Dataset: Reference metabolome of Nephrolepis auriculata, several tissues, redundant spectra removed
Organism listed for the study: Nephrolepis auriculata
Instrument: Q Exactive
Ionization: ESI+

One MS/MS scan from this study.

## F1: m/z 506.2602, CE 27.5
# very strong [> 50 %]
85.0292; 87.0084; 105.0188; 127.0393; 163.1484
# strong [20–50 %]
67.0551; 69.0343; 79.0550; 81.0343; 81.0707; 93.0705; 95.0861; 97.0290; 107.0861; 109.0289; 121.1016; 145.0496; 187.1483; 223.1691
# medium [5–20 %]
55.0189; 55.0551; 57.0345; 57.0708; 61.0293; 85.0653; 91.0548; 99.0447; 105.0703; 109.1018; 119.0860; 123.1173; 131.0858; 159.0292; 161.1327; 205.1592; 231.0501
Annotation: Ion formula probably C23H40NO11+.
Peaks:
  231.0501 C9H11O7+
  223.1691 C14H23O2+
  205.1592 C14H21O+
  187.1483 C14H19+
  163.1484 C12H19+
  161.1327 C12H17+
  159.0292 C6H7O5+
  145.0496 C6H9O4+
  131.0858 C10H11+
  127.0393 C6H7O3+
  123.1173 C9H15+
  121.1016 C9H13+
  119.0860 C9H11+
  109.1018 C8H13+
  109.0289 C6H5O2+
  107.0861 C8H11+
  105.0703 C8H9+
  105.0188 C3H5O4+
  99.0447 C5H7O2+
  97.0290 C5H5O2+
  95.0861 C7H11+
  93.0705 C7H9+
  91.0548 C7H7+
  87.0084 C3H3O3+
  85.0653 C5H9O+
  85.0292 C4H5O2+
  81.0707 C6H9+
  81.0343 C5H5O+
  79.0550 C6H7+
  69.0343 C4H5O+
  67.0551 C5H7+
  61.0293 C2H5O2+
  57.0708 C4H9+
  57.0345 C3H5O+
  55.0551 C4H7+
  55.0189 C3H3O+
